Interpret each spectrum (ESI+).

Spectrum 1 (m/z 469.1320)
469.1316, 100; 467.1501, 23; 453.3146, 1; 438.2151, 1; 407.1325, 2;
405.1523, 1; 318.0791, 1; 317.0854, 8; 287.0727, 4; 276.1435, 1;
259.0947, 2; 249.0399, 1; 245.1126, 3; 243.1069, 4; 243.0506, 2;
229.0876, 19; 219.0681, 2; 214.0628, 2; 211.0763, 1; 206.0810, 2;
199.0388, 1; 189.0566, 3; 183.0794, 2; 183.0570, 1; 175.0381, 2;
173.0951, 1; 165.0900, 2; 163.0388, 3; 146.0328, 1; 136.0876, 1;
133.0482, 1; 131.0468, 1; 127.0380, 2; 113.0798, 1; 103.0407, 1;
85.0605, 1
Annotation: Composition C19H26NaO12+; not identified further. This scan alone may not settle the call. RT = 1.8 min

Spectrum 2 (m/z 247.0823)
247.0807, 60 = precursor; 245.1189, 20; 230.1056, 3; 229.0849, 18; 213.0522, 4;
211.0786, 3; 201.0433, 12; 192.9758, 3; 190.0643, 7; 189.0543, 7;
178.0586, 6; 177.0547, 5; 176.9971, 3; 175.0624, 9; 174.0485, 8;
173.0448, 100 = C7H9O5+ loss of C3H6O2; 169.0635, 3; 145.0494, 19 = C6H9O4+; 145.0123, 18 = C5H5O5+; 132.0535, 5;
131.0476, 7; 117.0544, 16 = C5H9O3+; 117.0196, 4; 109.0308, 5; 101.0575, 5;
89.0590, 20 = C4H9O2+; 89.0225, 6 = C3H5O3+; 75.0100, 3
Annotation: Best ion formula, uncertain: C10H15O7+. This scan alone may not settle the call. Estimated probability 0.63. RT = 1.8 min.
Candidates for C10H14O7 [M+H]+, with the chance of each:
CC(=O)OC1CC(OC(C)=O)C(O)C(O)C1=O (8%)
CC(=O)OC1C2COC(O2)C(OC(C)=O)C1O (6%)
CC(=O)OC1C(O)C(O)C(OC(C)=O)C2OC12 (4%)
other (82%)

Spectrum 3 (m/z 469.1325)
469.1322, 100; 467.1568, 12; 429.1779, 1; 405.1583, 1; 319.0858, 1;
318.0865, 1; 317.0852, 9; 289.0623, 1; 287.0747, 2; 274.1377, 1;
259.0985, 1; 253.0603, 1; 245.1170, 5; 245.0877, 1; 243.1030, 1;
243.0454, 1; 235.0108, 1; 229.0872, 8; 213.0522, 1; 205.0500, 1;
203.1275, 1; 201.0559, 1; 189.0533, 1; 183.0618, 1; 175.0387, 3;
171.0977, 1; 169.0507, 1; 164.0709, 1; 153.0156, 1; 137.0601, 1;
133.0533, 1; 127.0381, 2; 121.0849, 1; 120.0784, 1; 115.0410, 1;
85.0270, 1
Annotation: Best ion formula, uncertain: C19H26NaO12+. RT = 1.9 min

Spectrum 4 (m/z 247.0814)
247.0808, 94 = precursor; 245.1206, 22; 230.0861, 3; 229.0855, 29; 220.0686, 3;
216.0716, 3; 215.0569, 3; 215.0290, 4; 202.0512, 5; 201.0391, 13 = C8H9O6+ loss of C2H6O;
194.9718, 3; 190.0607, 10; 189.0535, 8; 188.0433, 6; 187.0350, 4;
178.0453, 3; 177.0553, 6; 175.0590, 9 = C7H11O5+ loss of C3H4O2; 174.0468, 12; 173.0447, 100 = C7H9O5+ loss of C3H6O2;
173.0061, 4; 152.0222, 4; 145.0498, 21 = C6H9O4+; 145.0134, 7 = C5H5O5+; 132.0573, 3;
131.0565, 4; 129.0678, 3; 127.0398, 6 = C6H7O3+; 118.0596, 5; 117.0548, 12 = C5H9O3+;
117.0185, 4; 103.0371, 4; 101.0603, 4; 89.0585, 5; 89.0227, 10 = C3H5O3+;
75.0083, 7 = C2H3O3+
Annotation: Best ion formula, uncertain: C10H15O7+. This scan alone may not settle the call. Estimated probability 0.81. RT = 1.8 min.
Candidates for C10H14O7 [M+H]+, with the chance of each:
CC(=O)OC1CC(OC(C)=O)C(O)C(O)C1=O (10%)
CC(=O)OC1C2COC(O2)C(OC(C)=O)C1O (8%)
CC(=O)OC1C(O)C(O)C(OC(C)=O)C2OC12 (5%)
other (77%)

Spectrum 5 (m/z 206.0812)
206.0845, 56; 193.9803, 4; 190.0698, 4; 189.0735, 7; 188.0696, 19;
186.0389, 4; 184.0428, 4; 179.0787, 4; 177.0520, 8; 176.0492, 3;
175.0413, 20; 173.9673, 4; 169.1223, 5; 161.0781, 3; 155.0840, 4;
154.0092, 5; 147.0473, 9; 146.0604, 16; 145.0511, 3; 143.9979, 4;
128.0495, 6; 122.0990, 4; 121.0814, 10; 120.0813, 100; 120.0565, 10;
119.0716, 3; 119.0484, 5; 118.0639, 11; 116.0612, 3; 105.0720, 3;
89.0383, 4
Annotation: Precursor loses H2O to 188.0696, C2H4O2 to 146.0604, C3H2O3 to 120.0813. Formula candidates: C11H12NO3+ 0.96. The first would be C11H11NO3 as [M+H]+. Under C11H12NO3+: fragment formulas: 188.0696 C11H10NO2+, 146.0604 C9H8NO+, 128.0495 C9H6N+, 120.0813 C8H10N+, 119.0484 C8H7O+, 89.0383 C7H5+. RT = 1.9 min

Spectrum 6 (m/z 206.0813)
206.0807, 35 = precursor; 195.0412, 3; 193.0573, 3; 189.0804, 4; 188.0708, 27 = C11H10NO2+ loss of H2O;
187.1134, 5; 179.0670, 5; 176.0434, 5; 175.0378, 52 = C10H7O3+ loss of CH5N; 164.0461, 3;
163.0846, 4; 162.9752, 4; 159.1259, 4; 156.0589, 3; 148.0766, 5;
148.0419, 6; 147.0443, 36 = C9H7O2+ loss of C2H5NO; 146.0646, 19; 145.0677, 5; 144.0886, 3;
131.0853, 9 = C10H11+ loss of CHNO3; 131.0481, 10 = C9H7O+ loss of C2H5NO2; 128.0499, 5 = C9H6N+ loss of C2H6O3; 123.0356, 4; 121.0835, 8;
120.0807, 100 = C8H10N+ loss of C3H2O3; 119.0480, 26; 118.0648, 15 = C8H8N+ loss of C3H4O3; 107.0840, 6; 107.0488, 16 = C7H7O+ loss of C4H5NO2;
105.0702, 6 = C8H9+; 103.0349, 3; 89.0583, 4
Annotation: Composition C11H12NO3+; not identified further. This scan alone may not settle the call. Estimated probability 0.97. RT = 1.8 min

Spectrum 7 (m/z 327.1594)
327.1591, 100 = precursor; 325.1135, 2; 325.0717, 6; 297.1123, 19 = C18H17O4+ loss of C2H6; 285.1138, 14;
285.0634, 3; 282.1720, 3; 272.1014, 6; 271.0965, 26 = C16H15O4+ loss of C4H8; 270.0900, 2;
259.0952, 5 = C15H15O4+ loss of C5H8; 256.0750, 3; 255.0689, 4; 253.0858, 8 = C16H13O3+ loss of C4H10O; 241.0502, 10 = C14H9O4+ loss of C6H14;
240.0767, 3; 239.0726, 18; 227.0692, 3 = C14H11O3+; 217.0552, 3; 217.0325, 2;
213.0538, 4 = C13H9O3+; 211.0755, 6 = C14H11O2+; 207.0743, 3; 205.0736, 2; 205.0409, 4;
203.0296, 4; 201.0642, 3; 189.0548, 3 = C11H9O3+; 185.0604, 3 = C12H9O2+; 185.0232, 2;
183.0813, 7; 173.0924, 3; 155.0853, 5 = C12H11+; 145.0489, 2 = C6H9O4+; 135.1152, 7;
79.0531, 2
Annotation: Likely formula C20H22O4 ([M+H]+, ion C20H23O4+). This scan alone may not settle the call. Estimated probability 0.92. RT = 1.9 min.
Candidates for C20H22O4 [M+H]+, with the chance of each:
C=CC(C)(C)c1c(OC)c2c(c3ccc(=O)oc13)OC(C)(C)C=C2 (9%)
Dentatin, C=CC(C)(C)c1c2c(c(OC)c3ccc(=O)oc13)C=CC(C)(C)O2 (8%)
other (83%)

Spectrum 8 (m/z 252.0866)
252.0878, 7 = precursor; 234.0739, 3; 207.0832, 13; 206.0818, 100 = C11H12NO3+ loss of CH2O2; 188.0705, 20 = C11H10NO2+ loss of CH2O2 + H2O;
166.0864, 5 = C9H12NO2+ from *NC(Cc1ccccc1)C(=O)O; 146.0603, 19 = C9H8NO+; 121.0837, 9; 120.0809, 85 = C8H10N+ phenylalanine immonium; 118.0648, 5 = C8H8N+
Annotation: [M+H]+ of C12H13NO5, probably n-carboxyacetyl-d-phenylalanine, O=C(O)CC(=O)NC(Cc1ccccc1)C(=O)O. Estimated probability 0.75. RT = 1.8 min.
Candidates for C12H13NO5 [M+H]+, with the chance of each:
n-carboxyacetyl-d-phenylalanine, O=C(O)CC(=O)NC(Cc1ccccc1)C(=O)O (75%)
other (25%)

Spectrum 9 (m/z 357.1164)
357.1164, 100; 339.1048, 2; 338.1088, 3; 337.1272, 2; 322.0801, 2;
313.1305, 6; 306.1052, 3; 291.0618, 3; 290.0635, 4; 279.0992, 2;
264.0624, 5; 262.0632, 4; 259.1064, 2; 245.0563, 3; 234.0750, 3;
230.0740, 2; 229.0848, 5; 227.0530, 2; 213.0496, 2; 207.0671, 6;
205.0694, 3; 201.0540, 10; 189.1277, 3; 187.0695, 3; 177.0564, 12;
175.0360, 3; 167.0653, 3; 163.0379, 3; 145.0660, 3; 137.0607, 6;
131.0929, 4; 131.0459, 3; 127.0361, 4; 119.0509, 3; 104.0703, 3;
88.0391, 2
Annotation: Best ion formula, uncertain: C14H22NaO9+. This scan alone may not settle the call. RT = 1.9 min

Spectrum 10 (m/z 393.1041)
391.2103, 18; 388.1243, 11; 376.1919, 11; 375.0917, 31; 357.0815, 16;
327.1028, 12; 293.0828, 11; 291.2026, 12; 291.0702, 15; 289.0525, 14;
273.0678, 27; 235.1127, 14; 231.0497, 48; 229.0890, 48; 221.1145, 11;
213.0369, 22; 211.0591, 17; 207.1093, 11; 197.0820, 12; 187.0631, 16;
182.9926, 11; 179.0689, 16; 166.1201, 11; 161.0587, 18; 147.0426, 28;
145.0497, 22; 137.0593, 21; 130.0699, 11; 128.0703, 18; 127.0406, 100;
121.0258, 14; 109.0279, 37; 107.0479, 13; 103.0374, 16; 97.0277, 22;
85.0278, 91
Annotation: Composition C15H21O12+; not identified further. This scan alone may not settle the call. RT = 1.8 min

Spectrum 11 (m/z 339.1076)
339.1089, 14 = precursor; 337.1750, 4; 337.0895, 57; 323.0950, 3; 321.0957, 13 = C16H17O7+ loss of H2O;
319.1236, 3; 229.0896, 4; 185.0433, 3; 179.0554, 5; 178.1308, 3;
178.0547, 11; 177.0528, 53; 176.0694, 4; 175.0353, 13; 163.1479, 3;
147.0437, 100 = C9H7O2+; 145.0284, 23 = C9H5O2+; 137.0611, 3; 131.0504, 8; 127.0403, 6;
119.0475, 7; 117.0328, 10 = C8H5O+; 109.0268, 5; 85.0303, 4; 81.0315, 3
Annotation: Likely formula C16H18O8 ([M+H]+, ion C16H19O8+). Estimated probability 0.90. RT = 1.8 min

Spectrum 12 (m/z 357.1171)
357.1157, 69 = precursor; 340.1130, 4; 339.1112, 10; 321.0972, 5 = C16H17O7+ loss of 2 H2O; 313.1277, 6 = C15H21O7+ loss of CO2;
289.0547, 4; 265.0854, 3; 243.0533, 6; 229.0903, 8; 201.0544, 6;
179.0618, 5; 178.0578, 17; 177.0546, 100 = C10H9O3+; 149.0588, 3; 145.0290, 18 = C9H5O2+;
137.0589, 6 = C8H9O2+; 105.0331, 4; 86.0960, 4
Annotation: Likely formula C16H20O9 ([M+H]+, ion C16H21O9+). Class: Cinnamic acids and derivatives. Estimated probability 0.81. RT = 1.9 min.
Candidates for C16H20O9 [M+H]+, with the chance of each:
Feruloyl Hexoside, COc1cc(C=CC(=O)OC2OC(CO)C(O)C(O)C2O)ccc1O (13%)
HY-N2723, COc1cc(C=CC(=O)OCC2OC(O)C(O)C(O)C2O)ccc1O (5%)
COc1cc(C=CC(=O)OC(CO)C2OC(O)C(O)C2O)ccc1O (4%)
6-O-Feruloylglucose, COc1cc(C=CC(=O)OCC(O)C(O)C(O)C(O)C=O)ccc1O (4%)
feruloyl glucose, COc1cc(C=CC(=O)C(=O)C(O)C(O)C(O)C(O)CO)ccc1O (4%)
other (70%)

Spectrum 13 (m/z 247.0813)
247.0802, 77 = precursor; 245.1180, 11; 229.0843, 21; 219.0480, 5; 215.0672, 4;
213.0512, 4; 201.0390, 19 = C8H9O6+ loss of C2H6O; 190.0584, 8; 189.0558, 12; 188.0444, 4;
187.0401, 3; 177.0867, 3; 177.0555, 5; 175.0589, 5; 174.0515, 14;
173.0446, 100 = C7H9O5+ loss of C3H6O2; 145.0484, 23; 145.0139, 10 = C5H5O5+; 117.0541, 21 = C5H9O3+; 117.0172, 4;
103.0382, 6 = C4H7O3+; 101.0612, 10; 101.0213, 3; 97.0341, 4; 89.0597, 14 = C4H9O2+;
89.0236, 19 = C3H5O3+; 75.0069, 12 = C2H3O3+
Annotation: Likely formula C10H14O7 ([M+H]+, ion C10H15O7+). Estimated probability 0.74. RT = 1.8 min

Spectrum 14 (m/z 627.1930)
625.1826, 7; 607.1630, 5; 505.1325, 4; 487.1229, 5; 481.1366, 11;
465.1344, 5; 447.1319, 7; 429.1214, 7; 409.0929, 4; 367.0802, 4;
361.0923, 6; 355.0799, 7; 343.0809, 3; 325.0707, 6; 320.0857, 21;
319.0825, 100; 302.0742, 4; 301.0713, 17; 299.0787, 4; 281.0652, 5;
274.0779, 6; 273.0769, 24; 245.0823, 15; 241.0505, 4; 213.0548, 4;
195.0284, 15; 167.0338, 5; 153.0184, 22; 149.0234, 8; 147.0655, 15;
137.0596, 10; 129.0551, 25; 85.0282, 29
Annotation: Composition C28H35O16+; not identified further. RT = 1.9 min

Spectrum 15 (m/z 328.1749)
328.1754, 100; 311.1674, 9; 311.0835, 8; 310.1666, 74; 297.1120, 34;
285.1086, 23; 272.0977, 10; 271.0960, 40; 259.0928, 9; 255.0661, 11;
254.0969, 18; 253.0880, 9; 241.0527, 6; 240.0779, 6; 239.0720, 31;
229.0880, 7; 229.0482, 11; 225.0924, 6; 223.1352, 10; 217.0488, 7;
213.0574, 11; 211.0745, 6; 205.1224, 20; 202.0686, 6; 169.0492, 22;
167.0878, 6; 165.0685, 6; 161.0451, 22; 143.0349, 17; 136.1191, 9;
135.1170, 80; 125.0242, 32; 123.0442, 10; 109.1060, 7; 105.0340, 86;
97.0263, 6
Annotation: Composition C16H26NO6+; not identified further. This scan alone may not settle the call. RT = 1.8 min

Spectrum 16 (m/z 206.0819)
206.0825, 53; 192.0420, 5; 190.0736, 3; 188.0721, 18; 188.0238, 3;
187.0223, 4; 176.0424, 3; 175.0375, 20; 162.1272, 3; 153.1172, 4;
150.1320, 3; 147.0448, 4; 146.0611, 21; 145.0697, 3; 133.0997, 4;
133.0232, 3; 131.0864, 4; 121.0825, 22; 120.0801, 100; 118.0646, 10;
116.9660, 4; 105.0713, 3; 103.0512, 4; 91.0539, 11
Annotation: Precursor loses H2O to 188.0721, C2H4O2 to 146.0611. Formula candidates: C11H12NO3+ 0.51. The first would be C11H11NO3 as [M+H]+. Under C11H12NO3+: main product ions: 147.0448 C9H7O2+, 131.0864 C10H11+, 120.0801 C8H10N+, 118.0646 C8H8N+, 91.0539 C7H7+. RT = 1.9 min

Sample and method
Organism: Citrus sinensis
MS platform: maXis 4G
Preparation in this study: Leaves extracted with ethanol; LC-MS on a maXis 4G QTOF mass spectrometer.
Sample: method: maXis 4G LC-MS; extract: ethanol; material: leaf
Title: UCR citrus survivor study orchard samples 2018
